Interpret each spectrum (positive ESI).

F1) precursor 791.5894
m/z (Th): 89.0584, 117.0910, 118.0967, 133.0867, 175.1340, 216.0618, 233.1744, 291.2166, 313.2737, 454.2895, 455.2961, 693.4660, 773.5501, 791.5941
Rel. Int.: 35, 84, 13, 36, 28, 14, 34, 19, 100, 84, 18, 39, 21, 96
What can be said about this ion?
Best ion formula, uncertain: C42H84N2O9P+. A better scan would help confirm this. Eluted at 5.9 min.

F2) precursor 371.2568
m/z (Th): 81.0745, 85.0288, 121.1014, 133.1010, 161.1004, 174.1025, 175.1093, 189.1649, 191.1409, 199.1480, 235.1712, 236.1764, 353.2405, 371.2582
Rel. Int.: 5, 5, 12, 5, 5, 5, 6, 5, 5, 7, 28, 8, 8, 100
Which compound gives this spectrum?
Composition C24H35O3+; not identified further. A better scan would help confirm this. Eluted at 5.9 min.

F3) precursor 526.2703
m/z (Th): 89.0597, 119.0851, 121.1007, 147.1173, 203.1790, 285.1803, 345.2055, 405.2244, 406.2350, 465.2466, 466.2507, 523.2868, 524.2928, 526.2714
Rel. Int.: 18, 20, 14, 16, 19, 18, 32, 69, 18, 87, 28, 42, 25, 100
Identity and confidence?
Small ions: 147.1173 C11H15+, 121.1007 C9H13+, 119.0851 C9H11+, 89.0597 C4H9O2+. Commonly read as 89.0597 (polyethylene glycol unit), though other structures fit. No formula scored well. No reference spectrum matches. Eluted at 5.9 min.

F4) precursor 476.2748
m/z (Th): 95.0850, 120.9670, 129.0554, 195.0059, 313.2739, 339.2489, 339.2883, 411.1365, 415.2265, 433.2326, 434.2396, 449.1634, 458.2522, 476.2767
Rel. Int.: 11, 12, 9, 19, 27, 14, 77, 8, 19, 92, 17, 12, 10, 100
ann: C7H11+, -, C6H9O3+, -, C19H37O3+, -, C19H40NaO3+, -, -, C19H39NaO7P+ (C2H5N lost), -, -, -, precursor
Identity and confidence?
Likely the lipid LPE 16:0 (C21H44NO7P, [M+Na]+). Confidence 0.75. Eluted at 5.9 min.

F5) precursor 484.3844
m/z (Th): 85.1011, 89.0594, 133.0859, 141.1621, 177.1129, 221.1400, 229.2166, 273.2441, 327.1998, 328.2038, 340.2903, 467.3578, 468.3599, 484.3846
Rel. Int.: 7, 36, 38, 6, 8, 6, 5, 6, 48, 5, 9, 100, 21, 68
ann: C6H13+, C4H9O2+, -, -, -, -, C14H29O2+, -, -, -, -, C24H51O8+ (NH3 lost), -, precursor
What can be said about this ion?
[M+NH4]+ of C24H50O8; a weak lead is CCCCCCCCCCOCCOCCOCCOCCOCCOCCOCCO or something close to it. Confidence 0.58. Eluted at 6.0 min.
Possible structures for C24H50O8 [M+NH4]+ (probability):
  CCCCCCCCCCOCCOCCOCCOCCOCCOCCOCCO, p=0.58
  CC(C)CCCCCCCOCCOCCOCCOCCOCCOCCOCCO, p=0.06
  something else, p=0.36

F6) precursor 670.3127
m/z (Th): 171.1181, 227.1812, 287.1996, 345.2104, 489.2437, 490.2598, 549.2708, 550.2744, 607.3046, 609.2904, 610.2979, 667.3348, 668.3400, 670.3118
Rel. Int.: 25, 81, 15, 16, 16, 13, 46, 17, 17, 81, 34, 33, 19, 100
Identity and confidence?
Best ion formula, uncertain: C31H50NaO14+. The selected precursor is its M+1 isotope peak. Eluted at 5.8 min.

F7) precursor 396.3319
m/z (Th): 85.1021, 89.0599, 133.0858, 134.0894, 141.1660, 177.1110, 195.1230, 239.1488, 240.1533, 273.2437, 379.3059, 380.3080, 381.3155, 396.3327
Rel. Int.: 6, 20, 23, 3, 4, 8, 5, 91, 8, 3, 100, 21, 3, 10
ann: C6H13+, C4H9O2+, -, -, -, -, C8H19O5+, C10H23O6+, -, -, C20H43O6+ (NH3 lost), -, -, precursor
Best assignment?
[M+NH4]+ of C20H42O6; a weak lead is 2-[2-[2-[2-(2-decoxyethoxy)ethoxy]ethoxy]ethoxy]ethanol, CCCCCCCCCCOCCOCCOCCOCCOCCO or something close to it. Class: Organooxygen compounds. Confidence 0.54. Eluted at 6.0 min.
Possible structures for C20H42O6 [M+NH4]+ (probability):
  2-[2-[2-[2-(2-decoxyethoxy)ethoxy]ethoxy]ethoxy]ethanol, CCCCCCCCCCOCCOCCOCCOCCOCCO, p=0.54
  CCCCC(C)CCCCOCCOCCOCCOCCOCCO, p=0.06
  CCCCCC(CCC)COCCOCCOCCOCCOCCO, p=0.04
  something else, p=0.36

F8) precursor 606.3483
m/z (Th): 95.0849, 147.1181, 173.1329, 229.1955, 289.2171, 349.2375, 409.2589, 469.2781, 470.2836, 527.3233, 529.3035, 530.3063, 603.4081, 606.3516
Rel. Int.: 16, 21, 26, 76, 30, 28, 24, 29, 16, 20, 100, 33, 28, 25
ann: C7H11+, -, C13H17+, C17H25+, C19H29O2+, C21H33O4+, C23H37O6+, C25H41O8+, -, C28H47O9+ (CH5NO3 lost), C27H45O10+ (C2H7NO2 lost), -, -, precursor
Annotation?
Best ion formula, uncertain: C29H52NO12+. A better scan would help confirm this. Confidence 0.76. Eluted at 6.0 min.

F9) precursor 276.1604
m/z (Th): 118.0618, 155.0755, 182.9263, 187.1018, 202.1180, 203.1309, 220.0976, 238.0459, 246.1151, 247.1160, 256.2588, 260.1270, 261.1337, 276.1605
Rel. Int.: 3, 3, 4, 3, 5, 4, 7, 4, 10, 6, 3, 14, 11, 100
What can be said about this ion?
Best ion formula, uncertain: C16H22NO3+. A better scan would help confirm this. Eluted at 5.7 min.

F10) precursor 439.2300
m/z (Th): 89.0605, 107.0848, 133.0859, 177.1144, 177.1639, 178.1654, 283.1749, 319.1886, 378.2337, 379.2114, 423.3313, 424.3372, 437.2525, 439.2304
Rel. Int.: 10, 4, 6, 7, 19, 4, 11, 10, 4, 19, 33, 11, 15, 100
ann: C4H9O2+, C8H11+, -, -, C13H21+, -, C12H27O7+, C17H28NaO4+, -, C21H31O6+ (H5NaO2 lost), -, -, -, precursor
Which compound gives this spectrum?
Best ion formula, uncertain: C21H36NaO8+. A better scan would help confirm this. Confidence 0.80. Eluted at 6.0 min.

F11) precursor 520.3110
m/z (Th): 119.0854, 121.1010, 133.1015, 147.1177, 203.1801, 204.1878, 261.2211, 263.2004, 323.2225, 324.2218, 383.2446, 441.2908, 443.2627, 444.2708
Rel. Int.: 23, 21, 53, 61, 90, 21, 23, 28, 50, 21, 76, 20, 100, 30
ann: C9H11+, C9H13+, -, C11H15+, C15H23+, C15H24+•, C18H29O+, C17H27O2+, C19H31O4+, -, C21H35O6+, -, C23H39O8+ (C2H7NO2 lost), C23H40O8+•
Best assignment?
Best ion formula, uncertain: C25H46NO10+. A better scan would help confirm this. Confidence 0.81. Eluted at 5.9 min.

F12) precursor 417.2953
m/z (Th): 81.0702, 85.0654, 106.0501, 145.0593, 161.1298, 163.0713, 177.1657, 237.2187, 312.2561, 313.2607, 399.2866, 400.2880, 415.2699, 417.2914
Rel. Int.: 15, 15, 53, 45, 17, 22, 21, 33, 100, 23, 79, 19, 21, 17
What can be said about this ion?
Best ion formula, uncertain: C21H41N2O6+. A better scan would help confirm this. Eluted at 5.7 min.

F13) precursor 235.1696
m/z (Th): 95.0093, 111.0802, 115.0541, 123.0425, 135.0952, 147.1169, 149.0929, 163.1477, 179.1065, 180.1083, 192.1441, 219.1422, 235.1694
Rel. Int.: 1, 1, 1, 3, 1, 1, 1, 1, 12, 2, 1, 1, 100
ann: -, C7H11O+, C9H7+, -, -, C11H15+ (C4H8O2 lost), -, C12H19+ (C3H4O2 lost), C11H15O2+ (piece *c1cc(C=O)cc(C(C)(C)C)c1O), -, -, -, precursor
Identity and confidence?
Likely 3,5-Ditert-butyl-4-hydroxybenzaldehyde, CC(C)(C)c1cc(C=O)cc(C(C)(C)C)c1O (C15H22O2, [M+H]+). A better scan would help confirm this. Confidence 0.74. Eluted at 6.0 min.
Possible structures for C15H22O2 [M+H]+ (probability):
  3,5-Ditert-butyl-4-hydroxybenzaldehyde, CC(C)(C)c1cc(C=O)cc(C(C)(C)C)c1O, p=0.74
  3,5-Di-tert-butylsalicylaldehyde, CC(C)(C)c1cc(C=O)c(O)c(C(C)(C)C)c1, p=0.11
  something else, p=0.15

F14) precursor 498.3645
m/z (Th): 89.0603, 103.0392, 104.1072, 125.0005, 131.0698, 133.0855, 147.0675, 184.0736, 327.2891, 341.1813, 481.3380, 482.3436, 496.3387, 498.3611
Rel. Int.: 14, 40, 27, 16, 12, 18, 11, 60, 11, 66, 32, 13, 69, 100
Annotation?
Neutral losses: NH3 to 481.3380. Small ions: 104.1072 C5H14NO+, 103.0392 C4H7O3+, 89.0603 C4H9O2+. Commonly read as 104.1072 (choline), 89.0603 (polyethylene glycol unit), though other structures fit. No formula scored well. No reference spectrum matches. Eluted at 6.0 min.

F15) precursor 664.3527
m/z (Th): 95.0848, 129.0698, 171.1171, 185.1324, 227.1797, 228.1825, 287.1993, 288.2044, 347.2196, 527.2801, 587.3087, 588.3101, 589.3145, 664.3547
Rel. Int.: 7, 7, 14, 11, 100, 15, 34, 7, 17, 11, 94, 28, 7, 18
ann: C7H11+, C10H9+, C13H15+, C14H17+, C17H23+, -, -, -, -, -, C29H47O12+ (C2H7NO2 lost), -, -, precursor
Which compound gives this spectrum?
Best ion formula, uncertain: C31H54NO14+. This ion alone may not settle the call. Confidence 0.79. Eluted at 5.9 min.

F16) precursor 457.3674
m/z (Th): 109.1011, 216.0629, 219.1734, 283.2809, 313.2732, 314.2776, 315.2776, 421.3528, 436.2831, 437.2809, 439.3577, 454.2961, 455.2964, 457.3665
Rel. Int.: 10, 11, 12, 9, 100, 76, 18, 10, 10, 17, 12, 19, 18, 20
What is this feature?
Best ion formula, uncertain: C30H49O3+. Much of the strong signal is not assigned to this ion. Eluted at 5.9 min.

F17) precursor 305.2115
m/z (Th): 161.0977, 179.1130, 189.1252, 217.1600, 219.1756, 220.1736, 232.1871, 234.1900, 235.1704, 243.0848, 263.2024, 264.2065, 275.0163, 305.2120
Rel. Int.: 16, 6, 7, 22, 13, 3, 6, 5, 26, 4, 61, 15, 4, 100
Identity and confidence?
Composition C19H29O3+; not identified further. A better scan would help confirm this. Eluted at 6.1 min.

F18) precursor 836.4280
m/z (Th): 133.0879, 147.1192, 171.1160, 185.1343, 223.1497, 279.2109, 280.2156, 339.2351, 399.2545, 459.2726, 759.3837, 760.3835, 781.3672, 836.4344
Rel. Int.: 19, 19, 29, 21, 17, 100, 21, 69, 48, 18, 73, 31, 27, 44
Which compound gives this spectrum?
No formula scored well. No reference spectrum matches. Eluted at 6.1 min.

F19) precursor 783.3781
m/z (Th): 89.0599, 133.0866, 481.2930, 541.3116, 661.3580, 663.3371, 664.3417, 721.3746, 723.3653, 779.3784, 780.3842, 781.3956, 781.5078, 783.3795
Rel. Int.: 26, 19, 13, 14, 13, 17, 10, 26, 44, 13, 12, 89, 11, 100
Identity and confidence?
Small ions: 89.0599 C4H9O2+. Commonly read as 89.0599 (polyethylene glycol unit), though other structures fit. No formula scored well. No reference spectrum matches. Eluted at 6.1 min.

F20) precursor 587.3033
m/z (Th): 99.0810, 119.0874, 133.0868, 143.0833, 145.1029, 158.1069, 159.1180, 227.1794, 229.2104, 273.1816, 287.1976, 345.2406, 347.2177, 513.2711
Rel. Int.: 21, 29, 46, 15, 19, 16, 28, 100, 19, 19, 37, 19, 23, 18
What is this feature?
Best ion formula, uncertain: C29H47O12+. A better scan would help confirm this. Much of the strong signal is not assigned to this ion. Eluted at 5.9 min.

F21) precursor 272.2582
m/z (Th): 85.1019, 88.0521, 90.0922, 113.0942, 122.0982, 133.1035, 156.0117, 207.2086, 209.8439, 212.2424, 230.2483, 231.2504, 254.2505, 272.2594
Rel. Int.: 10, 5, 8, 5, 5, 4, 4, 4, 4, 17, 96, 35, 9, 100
ann: C6H13+, -, C4H12NO+, -, -, -, -, -, -, -, C14H32NO+ (C2H2O lost), -, -, precursor
Best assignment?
Ion C16H34NO2+, likely [M+H]+ of C16H33NO2; structure open. A better scan would help confirm this. Confidence 0.76. Eluted at 6.1 min.

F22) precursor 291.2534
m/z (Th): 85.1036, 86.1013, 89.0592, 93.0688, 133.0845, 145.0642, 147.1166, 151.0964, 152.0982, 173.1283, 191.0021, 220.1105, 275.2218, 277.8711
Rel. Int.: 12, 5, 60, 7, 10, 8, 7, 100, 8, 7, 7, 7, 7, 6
ann: -, -, -, -, -, -, C11H15+, C6H15O4+, -, -, -, -, C15H31O4+ (CH4 lost), -
Best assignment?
Ion C16H35O4+, likely [M+H]+ of C16H34O4; structure open. A better scan would help confirm this. Confidence 0.91. Eluted at 5.9 min.
Possible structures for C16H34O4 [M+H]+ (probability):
  2-[2-(2-decoxyethoxy)ethoxy]ethanol, CCCCCCCCCCOCCOCCOCCO, p=0.30
  2-[2-(2-decan-5-yloxyethoxy)ethoxy]ethanol, CCCCCC(CCCC)OCCOCCOCCO, p=0.04
  2-[2-[2-(2-methylnonoxy)ethoxy]ethoxy]ethanol, CCCCCCCC(C)COCCOCCOCCO, p=0.03
  something else, p=0.63

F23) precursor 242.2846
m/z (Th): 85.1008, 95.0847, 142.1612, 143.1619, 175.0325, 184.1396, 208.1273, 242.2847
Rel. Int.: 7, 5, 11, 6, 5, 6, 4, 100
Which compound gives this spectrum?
Composition C16H36N+; not identified further. Eluted at 5.8 min.

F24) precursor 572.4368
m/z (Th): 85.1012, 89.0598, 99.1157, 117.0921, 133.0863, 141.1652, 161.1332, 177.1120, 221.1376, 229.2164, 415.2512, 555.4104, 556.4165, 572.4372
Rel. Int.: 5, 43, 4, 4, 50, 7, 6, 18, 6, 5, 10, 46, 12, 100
ann: C6H13+, C4H9O2+, -, -, -, -, C12H17+, -, C10H21O5+, C14H29O2+, -, C28H59O10+ (NH3 lost), -, precursor
Annotation?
[M+NH4]+ of C28H58O10; a weak lead is CCCCCCCCCCOCCOCCOCCOCCOCCOCCOCCOCCOCCO or something close to it. Confidence 0.51. Eluted at 6.0 min.
Possible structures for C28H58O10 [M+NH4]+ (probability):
  CCCCCCCCCCOCCOCCOCCOCCOCCOCCOCCOCCOCCO, p=0.38
  something else, p=0.62

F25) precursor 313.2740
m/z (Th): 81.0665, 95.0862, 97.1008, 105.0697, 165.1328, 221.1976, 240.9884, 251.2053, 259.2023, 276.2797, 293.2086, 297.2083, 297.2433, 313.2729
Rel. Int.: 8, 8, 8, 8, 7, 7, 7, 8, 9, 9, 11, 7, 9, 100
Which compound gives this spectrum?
Best ion formula, uncertain: C19H37O3+. Eluted at 5.8 min.

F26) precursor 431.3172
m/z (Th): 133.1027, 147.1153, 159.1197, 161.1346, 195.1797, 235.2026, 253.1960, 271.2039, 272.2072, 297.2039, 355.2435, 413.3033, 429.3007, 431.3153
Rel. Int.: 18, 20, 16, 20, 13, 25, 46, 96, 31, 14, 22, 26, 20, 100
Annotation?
Best ion formula, uncertain: C27H43O4+. Eluted at 6.1 min.

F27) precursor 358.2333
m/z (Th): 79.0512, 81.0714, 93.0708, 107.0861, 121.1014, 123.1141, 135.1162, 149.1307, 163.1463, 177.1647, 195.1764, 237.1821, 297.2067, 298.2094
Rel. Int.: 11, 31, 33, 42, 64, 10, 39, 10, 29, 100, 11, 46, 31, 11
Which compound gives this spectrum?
Small ions: 135.1162 C10H15+, 121.1014 C9H13+, 107.0861 C8H11+. Tentative formulas, best first: C17H32N3O5+ 0.16. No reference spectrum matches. Eluted at 5.8 min.

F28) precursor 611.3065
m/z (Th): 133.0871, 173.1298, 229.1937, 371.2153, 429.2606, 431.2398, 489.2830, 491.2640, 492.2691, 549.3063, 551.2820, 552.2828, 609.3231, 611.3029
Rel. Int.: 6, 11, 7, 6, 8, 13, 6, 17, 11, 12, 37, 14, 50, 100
ann: -, -, -, -, C24H38NaO5+, C23H36NaO6+, -, -, C25H41NaO8+•, C28H46NaO9+ (CH2O3 lost), C27H44NaO10+ (C2H4O2 lost), -, -, precursor
Identity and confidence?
Ion C29H48NaO12+, likely [M+Na]+ of C29H48O12; structure open. A better scan would help confirm this. Confidence 0.77. Eluted at 6.0 min.

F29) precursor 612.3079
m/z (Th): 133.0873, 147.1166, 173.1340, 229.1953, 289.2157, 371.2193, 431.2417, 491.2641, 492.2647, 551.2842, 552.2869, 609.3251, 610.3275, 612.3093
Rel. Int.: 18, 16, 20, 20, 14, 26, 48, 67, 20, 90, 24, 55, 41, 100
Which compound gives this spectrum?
Best ion formula, uncertain: C29H48NaO12+. The selected precursor is its M+1 isotope peak. Confidence 0.76. Eluted at 6.0 min.

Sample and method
Organism: Homo sapiens
Instrument: maXis
Study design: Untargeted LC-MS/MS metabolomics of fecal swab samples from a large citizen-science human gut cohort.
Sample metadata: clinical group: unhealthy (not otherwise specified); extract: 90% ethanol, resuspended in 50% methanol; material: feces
Data set: AmericanGut3K dataset
